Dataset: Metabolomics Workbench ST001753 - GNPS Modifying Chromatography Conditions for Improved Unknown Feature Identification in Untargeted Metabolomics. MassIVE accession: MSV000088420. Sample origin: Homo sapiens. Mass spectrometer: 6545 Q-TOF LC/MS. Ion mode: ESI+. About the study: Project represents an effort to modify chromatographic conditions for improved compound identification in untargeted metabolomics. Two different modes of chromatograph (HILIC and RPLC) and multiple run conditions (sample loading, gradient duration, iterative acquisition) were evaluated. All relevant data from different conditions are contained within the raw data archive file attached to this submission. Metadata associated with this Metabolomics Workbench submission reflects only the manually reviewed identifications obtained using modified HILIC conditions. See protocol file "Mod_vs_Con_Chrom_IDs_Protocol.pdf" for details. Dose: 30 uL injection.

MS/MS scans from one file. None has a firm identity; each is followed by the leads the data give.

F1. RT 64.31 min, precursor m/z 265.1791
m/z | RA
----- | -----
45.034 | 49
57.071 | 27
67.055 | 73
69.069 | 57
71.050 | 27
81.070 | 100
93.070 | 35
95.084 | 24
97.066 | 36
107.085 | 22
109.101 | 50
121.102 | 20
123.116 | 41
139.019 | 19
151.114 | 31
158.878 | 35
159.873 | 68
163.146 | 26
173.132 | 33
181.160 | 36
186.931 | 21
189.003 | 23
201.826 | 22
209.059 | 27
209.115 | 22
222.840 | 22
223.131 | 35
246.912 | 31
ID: Best ion formula, uncertain: C16H25O3+. The call may need more than this one scan.

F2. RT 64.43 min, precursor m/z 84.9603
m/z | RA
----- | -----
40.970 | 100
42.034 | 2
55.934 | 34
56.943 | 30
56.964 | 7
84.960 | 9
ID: Likely inorganic or metal-containing ion. (p = 0.80)

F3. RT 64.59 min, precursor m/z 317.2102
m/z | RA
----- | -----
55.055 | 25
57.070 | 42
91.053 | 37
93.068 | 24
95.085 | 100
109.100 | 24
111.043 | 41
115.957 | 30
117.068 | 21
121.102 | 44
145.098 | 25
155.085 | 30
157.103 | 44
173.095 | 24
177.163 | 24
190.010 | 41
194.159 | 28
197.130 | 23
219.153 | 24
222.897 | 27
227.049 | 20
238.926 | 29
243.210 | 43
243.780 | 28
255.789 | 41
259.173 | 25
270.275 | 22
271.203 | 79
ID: Losses from the precursor: CH2O2 to 271.203. By mass alone: 155.085 C12H11+, 95.085 C7H11+, 57.070 C4H9+, 55.055 C4H7+.

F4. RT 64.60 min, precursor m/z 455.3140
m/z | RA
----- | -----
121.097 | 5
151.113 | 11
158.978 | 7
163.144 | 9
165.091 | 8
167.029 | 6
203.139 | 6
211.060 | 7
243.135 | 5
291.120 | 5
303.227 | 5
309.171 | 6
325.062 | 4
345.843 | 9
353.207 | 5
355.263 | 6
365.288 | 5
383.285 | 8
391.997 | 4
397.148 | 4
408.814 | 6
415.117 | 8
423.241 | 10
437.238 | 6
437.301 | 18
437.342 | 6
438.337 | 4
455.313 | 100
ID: Losses from the precursor: H2O to 437.301. By mass alone: 163.144 C7H19N2O2+, 121.097 C4H13N2O2+.

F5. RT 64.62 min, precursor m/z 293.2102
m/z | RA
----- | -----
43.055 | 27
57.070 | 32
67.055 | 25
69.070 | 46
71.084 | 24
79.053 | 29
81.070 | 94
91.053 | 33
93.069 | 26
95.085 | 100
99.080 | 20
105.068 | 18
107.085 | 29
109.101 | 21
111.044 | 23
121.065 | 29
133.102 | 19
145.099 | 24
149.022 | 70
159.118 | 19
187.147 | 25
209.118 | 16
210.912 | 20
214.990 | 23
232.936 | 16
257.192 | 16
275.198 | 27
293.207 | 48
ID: Losses from the precursor: H2O to 275.198. By mass alone: 133.102 C10H13+, 121.065 C8H9O+, 109.101 C8H13+, 107.085 C8H11+, 95.085 C7H11+, 93.069 C7H9+, 81.070 C6H9+, 69.070 C5H9+, 67.055 C5H7+, 57.070 C4H9+, 43.055 C3H7+.

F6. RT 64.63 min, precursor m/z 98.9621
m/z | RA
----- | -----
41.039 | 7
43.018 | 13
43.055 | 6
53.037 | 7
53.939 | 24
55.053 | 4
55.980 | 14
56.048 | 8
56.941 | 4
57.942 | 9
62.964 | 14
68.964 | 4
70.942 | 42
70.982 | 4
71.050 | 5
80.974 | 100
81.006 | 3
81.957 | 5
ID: Likely inorganic or metal-containing ion. (p = 0.80)

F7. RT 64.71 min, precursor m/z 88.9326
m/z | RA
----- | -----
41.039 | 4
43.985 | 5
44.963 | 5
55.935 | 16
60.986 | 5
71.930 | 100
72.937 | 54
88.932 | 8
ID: Likely inorganic or metal-containing ion. (p = 0.80)

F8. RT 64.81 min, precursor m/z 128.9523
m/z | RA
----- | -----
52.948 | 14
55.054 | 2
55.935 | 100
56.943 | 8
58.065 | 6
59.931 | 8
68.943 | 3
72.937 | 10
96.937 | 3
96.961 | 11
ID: Likely inorganic or metal-containing ion. (p = 0.80)

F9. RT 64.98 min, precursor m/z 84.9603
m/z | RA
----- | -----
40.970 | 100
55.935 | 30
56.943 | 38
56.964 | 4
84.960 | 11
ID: Likely inorganic or metal-containing ion. (p = 0.80)

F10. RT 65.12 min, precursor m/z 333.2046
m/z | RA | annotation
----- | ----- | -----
55.055 | 13 | C4H7+
57.069 | 8 | C4H9+
59.049 | 7 | C3H7O+
69.070 | 8 | C5H9+
81.069 | 16 | C6H9+
91.055 | 8 | C7H7+
95.086 | 8 | C7H11+
101.060 | 8 | C5H9O2+
105.070 | 19 | C8H9+
109.102 | 8 | C8H13+
117.070 | 8 | C9H9+
119.086 | 25 | C9H11+
129.054 | 12 | C6H9O3+
131.085 | 9 | C10H11+
145.102 | 11 | C11H13+ (C7H17NaO4 lost)
147.081 | 7 | C10H11O+ (C8H19NaO3 lost)
147.115 | 12 | 
171.115 | 7 | 
189.164 | 41 | C14H21+ (C4H9NaO4 lost)
205.108 | 7 | 
213.128 | 9 | C15H17O+ (C3H13NaO3 lost)
265.196 | 8 | 
277.190 | 8 | 
283.204 | 13 | 
301.217 | 15 | 
315.177 | 8 | 
315.230 | 10 | 
333.204 | 100 | precursor
ID: Best ion formula, uncertain: C18H30NaO4+. (p = 0.66)

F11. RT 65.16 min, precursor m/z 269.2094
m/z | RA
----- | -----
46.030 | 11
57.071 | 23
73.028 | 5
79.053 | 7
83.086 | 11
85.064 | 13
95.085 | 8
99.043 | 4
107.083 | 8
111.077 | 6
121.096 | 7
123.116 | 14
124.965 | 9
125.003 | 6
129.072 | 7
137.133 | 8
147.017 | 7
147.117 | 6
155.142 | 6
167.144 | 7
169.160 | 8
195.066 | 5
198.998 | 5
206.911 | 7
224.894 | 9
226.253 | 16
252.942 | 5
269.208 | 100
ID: Best ion formula, uncertain: C14H30NaO3+.

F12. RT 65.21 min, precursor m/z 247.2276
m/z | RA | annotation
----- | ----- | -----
41.039 | 3 | 
43.055 | 31 | C3H7+
45.034 | 100 | C2H5O+
57.070 | 36 | C4H9+ (C10H22O3 lost)
63.045 | 2 | 
71.086 | 17 | C5H11+ (C9H20O3 lost)
85.101 | 16 | C6H13+ (C8H18O3 lost)
89.060 | 7 | 
107.072 | 4 | 
172.860 | 3 | 
ID: [M+H]+ of C14H30O3; probably 2-(2-decoxyethoxy)ethanol, CCCCCCCCCCOCCOCCO or a near isomer. Class: Organooxygen compounds. (p = 0.73).
Ranked candidates for C14H30O3 [M+H]+: 2-(2-decoxyethoxy)ethanol, CCCCCCCCCCOCCOCCO, p=0.73 | none of these, p=0.27

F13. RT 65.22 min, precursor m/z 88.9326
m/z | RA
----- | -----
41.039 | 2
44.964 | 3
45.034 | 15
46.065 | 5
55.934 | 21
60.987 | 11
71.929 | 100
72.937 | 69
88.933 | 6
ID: Likely inorganic or metal-containing ion. (p = 0.80)

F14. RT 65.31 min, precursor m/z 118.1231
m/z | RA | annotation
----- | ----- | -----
44.050 | 97 | C2H6N+ (C4H10O lost)
45.034 | 45 | C2H5O+ (C4H11N lost)
46.066 | 11 | C2H8N+ (C4H8O lost)
55.934 | 3 | 
58.065 | 92 | C3H8N+ (C3H8O lost)
59.073 | 100 | 
68.936 | 4 | 
70.064 | 4 | C4H8N+ (C2H8O lost)
71.930 | 8 | 
72.081 | 72 | C4H10N+ (C2H6O lost)
72.937 | 12 | 
73.936 | 4 | 
74.097 | 22 | C4H12N+ (C2H4O lost)
76.933 | 6 | 
89.939 | 3 | 
91.054 | 2 | 
100.112 | 37 | C6H14N+ (H2O lost)
118.123 | 16 | precursor
ID: [M+H]+ of C6H15NO, probably N,N-Diethylethanolamine, CCN(CC)CCO. (p = 0.80).
Ranked candidates for C6H15NO [M+H]+: N,N-Diethylethanolamine, CCN(CC)CCO, p=0.80 | none of these, p=0.20

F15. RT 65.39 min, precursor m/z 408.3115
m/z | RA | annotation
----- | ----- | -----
95.085 | 2 | 
107.084 | 3 | 
171.118 | 2 | 
213.164 | 3 | 
223.146 | 2 | 
231.174 | 2 | 
241.191 | 3 | 
279.212 | 4 | 
285.220 | 2 | 
313.215 | 2 | 
319.240 | 9 | 
337.252 | 50 | C24H33O+ (H9NO3 lost)
338.257 | 4 | 
355.263 | 100 | C24H35O2+ (2 H2O + NH3 lost)
356.265 | 7 | 
373.274 | 33 | C24H37O3+ (H2O + NH3 lost)
374.276 | 3 | 
408.310 | 3 | precursor
ID: [M+NH4]+ of C24H38O4; probably 7alpha-hydroxy-3-oxo-5beta-cholan-24-oate, CC(CCC(=O)O)C1CCC2C3C(O)CC4CC(=O)CCC4(C)C3CCC12C or a near isomer. Class: Steroids and steroid derivatives. (p = 0.83).
Ranked candidates for C24H38O4 [M+NH4]+: 12alpha-hydroxy-3-oxo-5beta-cholan-24-oate, CC(CCC(=O)O)C1CCC2C3CCC4CC(=O)CCC4(C)C3CC(O)C12C, p=0.28 | 7alpha-hydroxy-3-oxo-5beta-cholan-24-oate, CC(CCC(=O)O)C1CCC2C3C(O)CC4CC(=O)CCC4(C)C3CCC12C, p=0.21 | CC(CCC(=O)O)C1CCC2C3CC(=O)C4CC(O)CCC4(C)C3CCC12C, p=0.03 | none of these, p=0.48

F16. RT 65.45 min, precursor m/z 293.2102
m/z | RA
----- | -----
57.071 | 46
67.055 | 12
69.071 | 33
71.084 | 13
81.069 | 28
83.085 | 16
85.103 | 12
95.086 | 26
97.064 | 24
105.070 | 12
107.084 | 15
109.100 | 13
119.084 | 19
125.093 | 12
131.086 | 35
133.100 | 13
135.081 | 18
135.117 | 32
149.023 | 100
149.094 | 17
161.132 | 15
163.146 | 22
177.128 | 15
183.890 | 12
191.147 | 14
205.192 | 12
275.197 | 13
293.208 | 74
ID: By mass alone: 161.132 C12H17+, 135.117 C10H15+, 133.100 C10H13+, 131.086 C10H11+, 105.070 C8H9+, 95.086 C7H11+, 83.085 C6H11+, 81.069 C6H9+, 69.071 C5H9+, 67.055 C5H7+.

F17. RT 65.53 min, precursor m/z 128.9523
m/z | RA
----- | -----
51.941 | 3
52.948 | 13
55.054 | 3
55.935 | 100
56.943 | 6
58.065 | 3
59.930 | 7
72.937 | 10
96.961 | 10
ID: Likely inorganic or metal-containing ion. (p = 0.80)

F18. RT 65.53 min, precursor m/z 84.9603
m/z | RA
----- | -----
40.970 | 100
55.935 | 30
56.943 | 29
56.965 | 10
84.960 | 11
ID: Likely inorganic or metal-containing ion. (p = 0.80)

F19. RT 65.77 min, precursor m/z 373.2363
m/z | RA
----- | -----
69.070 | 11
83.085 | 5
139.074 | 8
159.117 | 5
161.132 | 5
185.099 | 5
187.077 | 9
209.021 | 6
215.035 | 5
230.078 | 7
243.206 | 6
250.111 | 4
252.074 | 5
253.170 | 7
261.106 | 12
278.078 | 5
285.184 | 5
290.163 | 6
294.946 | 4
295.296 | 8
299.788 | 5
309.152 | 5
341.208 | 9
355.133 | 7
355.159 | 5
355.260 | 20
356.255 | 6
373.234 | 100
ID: Losses from the precursor: CH4O to 341.208. By mass alone: 161.132 C12H17+, 159.117 C12H15+, 83.085 C6H11+, 69.070 C5H9+.
